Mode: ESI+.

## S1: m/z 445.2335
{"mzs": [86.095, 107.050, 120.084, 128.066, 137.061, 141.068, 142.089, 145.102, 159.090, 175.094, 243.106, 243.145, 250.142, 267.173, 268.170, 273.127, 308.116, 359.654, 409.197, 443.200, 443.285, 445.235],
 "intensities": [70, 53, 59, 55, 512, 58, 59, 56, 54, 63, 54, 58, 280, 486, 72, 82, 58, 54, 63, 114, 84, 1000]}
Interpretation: Best ion formula, uncertain: C24H33N2O6+. (p = 0.57). Retention 207 s.
Ranked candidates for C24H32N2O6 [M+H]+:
JBIR-94, COc1cc(CCC(=O)NCCCCNC(=O)CCc2ccc(O)c(OC)c2)ccc1O 0.38
something else 0.62
Assigned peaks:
445.235 C24H33N2O6+ (precursor)
308.116 C15H18NO6+ loss of C9H15N
273.127 C15H17N2O3+ loss of C9H16O3
268.170 C18H22NO+ loss of C6H11NO5
267.173 C14H23N2O3+ loss of C10H10O3
145.102 C11H13+
141.068 C6H9N2O2+
137.061 C8H9O2+
107.050 C7H7O+

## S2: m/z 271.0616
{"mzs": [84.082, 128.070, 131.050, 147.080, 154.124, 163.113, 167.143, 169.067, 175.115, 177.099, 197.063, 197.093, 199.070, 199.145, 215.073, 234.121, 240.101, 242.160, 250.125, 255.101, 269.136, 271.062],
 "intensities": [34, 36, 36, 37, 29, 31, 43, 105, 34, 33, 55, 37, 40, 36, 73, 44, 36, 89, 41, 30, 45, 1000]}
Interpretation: Neutral losses: C2H2O3 to 197.063. Small ions: 84.082 C5H10N+. Possible markers: 84.082 (lysine or pipecolate immonium). Retention 202 s.

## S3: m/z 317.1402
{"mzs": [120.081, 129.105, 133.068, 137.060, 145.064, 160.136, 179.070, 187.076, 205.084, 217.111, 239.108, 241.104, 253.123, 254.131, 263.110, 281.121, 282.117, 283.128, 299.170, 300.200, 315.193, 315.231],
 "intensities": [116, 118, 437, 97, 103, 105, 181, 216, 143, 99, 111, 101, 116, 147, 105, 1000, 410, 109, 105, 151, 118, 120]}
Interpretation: Neutral losses: 2 H2O to 281.121, 3 H2O to 263.110, CH2O2 + H2O to 253.123. Retention 198 s.

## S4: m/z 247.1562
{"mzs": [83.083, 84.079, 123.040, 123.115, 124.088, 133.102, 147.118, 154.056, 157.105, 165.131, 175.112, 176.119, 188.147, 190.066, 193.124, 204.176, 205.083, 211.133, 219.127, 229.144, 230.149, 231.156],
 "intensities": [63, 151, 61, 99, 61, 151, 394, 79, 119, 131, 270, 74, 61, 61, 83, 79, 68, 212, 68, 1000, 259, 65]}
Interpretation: Tentative formulas, best first: C13H19N4O+ (score 0.19, explains 41%). Retention 205 s.

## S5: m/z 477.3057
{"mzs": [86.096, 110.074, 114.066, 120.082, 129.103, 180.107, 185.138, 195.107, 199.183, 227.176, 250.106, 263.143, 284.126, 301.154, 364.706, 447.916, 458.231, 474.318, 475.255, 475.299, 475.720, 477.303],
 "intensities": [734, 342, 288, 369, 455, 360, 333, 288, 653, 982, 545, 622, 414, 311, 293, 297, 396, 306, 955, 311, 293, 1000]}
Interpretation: Small ions: 120.082 C8H10N+, 86.096 C5H12N+. Possible markers: 120.082 (phenylalanine immonium), 86.096 (leucine or isoleucine immonium). Retention 199 s.

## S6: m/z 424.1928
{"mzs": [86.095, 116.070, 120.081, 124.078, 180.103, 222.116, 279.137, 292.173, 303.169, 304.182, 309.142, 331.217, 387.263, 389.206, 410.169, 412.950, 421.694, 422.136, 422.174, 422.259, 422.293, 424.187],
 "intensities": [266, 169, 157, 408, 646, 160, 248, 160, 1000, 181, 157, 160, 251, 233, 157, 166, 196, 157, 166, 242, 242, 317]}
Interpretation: Small ions: 116.070 C5H10NO2+, 86.095 C5H12N+. Possible markers: 86.095 (leucine or isoleucine immonium). Retention 202 s.

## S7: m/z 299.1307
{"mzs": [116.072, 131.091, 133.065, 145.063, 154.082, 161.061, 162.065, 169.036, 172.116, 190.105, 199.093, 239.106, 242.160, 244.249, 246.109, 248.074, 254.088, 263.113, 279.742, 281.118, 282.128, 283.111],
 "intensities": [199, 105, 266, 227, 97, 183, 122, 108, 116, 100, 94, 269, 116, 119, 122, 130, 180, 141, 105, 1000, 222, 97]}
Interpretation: Best ion formula, uncertain: C18H19O4+. (p = 0.68). Retention 197 s.
Ranked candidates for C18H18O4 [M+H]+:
Enterolactone, O=C1OCC(Cc2cccc(O)c2)C1Cc1cccc(O)c1 0.21
something else 0.79
Assigned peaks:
281.118 C18H17O3+ loss of H2O
239.106 C16H15O2+ loss of C2H4O2
161.061 C10H9O2+ loss of C8H10O2
133.065 C9H9O+ loss of C9H10O3

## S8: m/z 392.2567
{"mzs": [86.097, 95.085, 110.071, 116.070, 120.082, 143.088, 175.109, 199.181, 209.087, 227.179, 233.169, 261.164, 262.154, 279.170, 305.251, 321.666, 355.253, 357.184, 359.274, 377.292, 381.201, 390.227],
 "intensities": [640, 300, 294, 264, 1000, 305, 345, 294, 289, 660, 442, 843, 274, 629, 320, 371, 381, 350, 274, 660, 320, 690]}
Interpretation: Best ion formula, uncertain: C21H34N3O4+. A better scan would help confirm this. Retention 206 s.

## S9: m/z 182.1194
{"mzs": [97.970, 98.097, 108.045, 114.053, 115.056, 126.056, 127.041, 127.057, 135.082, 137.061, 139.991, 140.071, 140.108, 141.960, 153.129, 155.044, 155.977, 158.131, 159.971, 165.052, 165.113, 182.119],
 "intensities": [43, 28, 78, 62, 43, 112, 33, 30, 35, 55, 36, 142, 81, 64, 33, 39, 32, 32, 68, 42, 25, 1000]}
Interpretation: Likely formula C10H15NO2 ([M+H]+, ion C10H16NO2+). A better scan would help confirm this. (p = 0.88). Retention 199 s.
Assigned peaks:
182.119 C10H16NO2+ (precursor)
140.108 C8H14NO+ loss of C2H2O
140.071 C7H10NO2+ loss of C3H6
137.061 C8H9O2+ loss of C2H7N
135.082 C9H11O+ loss of CH5NO
126.056 C6H8NO2+ loss of C4H8
115.056 C9H7+ loss of CH9NO2
108.045 C6H6NO+ loss of C4H10O
98.097 C6H12N+ loss of C4H4O2

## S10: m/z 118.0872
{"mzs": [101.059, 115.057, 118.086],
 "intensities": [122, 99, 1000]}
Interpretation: Best ion formula, uncertain: C5H12NO2+. A better scan would help confirm this. (p = 0.87). Retention 200 s.
Assigned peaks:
118.086 C5H12NO2+ (precursor)
101.059 C5H9O2+ loss of NH3

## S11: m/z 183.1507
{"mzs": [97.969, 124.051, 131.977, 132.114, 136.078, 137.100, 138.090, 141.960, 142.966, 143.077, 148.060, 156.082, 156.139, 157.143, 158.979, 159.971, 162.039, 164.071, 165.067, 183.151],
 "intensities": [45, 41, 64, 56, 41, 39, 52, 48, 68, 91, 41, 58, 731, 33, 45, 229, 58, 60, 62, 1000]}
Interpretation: Likely formula C10H18N2O ([M+H]+, ion C10H19N2O+). A better scan would help confirm this. (p = 0.85). Retention 209 s.
Assigned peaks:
183.151 C10H19N2O+ (precursor)
156.139 C9H18NO+ loss of HCN

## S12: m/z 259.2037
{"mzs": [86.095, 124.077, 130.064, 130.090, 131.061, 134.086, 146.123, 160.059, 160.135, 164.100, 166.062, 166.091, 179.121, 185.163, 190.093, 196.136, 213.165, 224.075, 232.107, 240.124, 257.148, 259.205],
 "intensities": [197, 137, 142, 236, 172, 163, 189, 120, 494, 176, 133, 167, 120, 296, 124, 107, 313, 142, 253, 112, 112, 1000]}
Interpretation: Ion formula C13H27N2O3+; adduct and structure open. A better scan would help confirm this. Retention 192 s.

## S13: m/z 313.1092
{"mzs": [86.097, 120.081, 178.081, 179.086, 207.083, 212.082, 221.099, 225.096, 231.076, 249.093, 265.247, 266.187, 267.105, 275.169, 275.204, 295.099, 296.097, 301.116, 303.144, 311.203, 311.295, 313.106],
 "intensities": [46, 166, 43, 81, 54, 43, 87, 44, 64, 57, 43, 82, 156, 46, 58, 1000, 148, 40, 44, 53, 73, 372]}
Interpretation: Neutral losses: H2O to 295.099, CH2O2 to 267.105. Retention 208 s.

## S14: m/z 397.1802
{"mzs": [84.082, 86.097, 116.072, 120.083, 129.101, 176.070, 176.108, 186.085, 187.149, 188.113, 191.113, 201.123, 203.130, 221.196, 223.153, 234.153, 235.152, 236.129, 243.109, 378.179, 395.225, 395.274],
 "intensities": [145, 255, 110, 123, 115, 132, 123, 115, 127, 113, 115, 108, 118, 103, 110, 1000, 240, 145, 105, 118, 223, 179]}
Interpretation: Best ion formula, uncertain: C19H29N2O5S+. Likely class: Carboxylic acids and derivatives. A better scan would help confirm this. (p = 0.79). Retention 202 s.
Assigned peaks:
236.129 C13H18NO3+ loss of C6H11NO2S
235.152 C15H23S+ loss of C4H6N2O5
234.153 C11H24NO2S+ loss of C8H5NO3
223.153 C14H23S+ loss of C5H6N2O5
203.130 C10H19O4+ loss of C9H10N2OS
201.123 C9H17N2O3+ loss of C10H12O2S
191.113 C9H19O2S+
188.113 C9H18NOS+
187.149 C14H19+
176.108 C11H14NO+
176.070 C10H10NO2+
120.083 C8H10N+
116.072 C5H10NO2+
86.097 C5H12N+
84.082 C5H10N+

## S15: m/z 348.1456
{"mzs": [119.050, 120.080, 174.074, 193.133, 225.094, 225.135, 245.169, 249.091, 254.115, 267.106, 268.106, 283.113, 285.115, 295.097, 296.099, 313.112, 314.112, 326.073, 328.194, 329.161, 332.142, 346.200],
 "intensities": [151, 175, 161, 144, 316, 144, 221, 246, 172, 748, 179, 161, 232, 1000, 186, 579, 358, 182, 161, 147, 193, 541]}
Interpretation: Best ion formula, uncertain: C18H22NO6+. Retention 205 s.

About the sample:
Organism or sample type: Mus musculus
MS platform: maXis
This injection: time: 6 months; strain: C57Bl/6; extract: ethanol-water (9:1); material: feces; treatment: normal chow diet; genotype: Cd8a knockout; health: CD8KO; method: reverse phase C18, ESI positive, maXis Impact HD; antibiotics: none
Dataset: Steatohepatitis progresses to cancer via immunosuppression of HCC directed CD8+ T cells
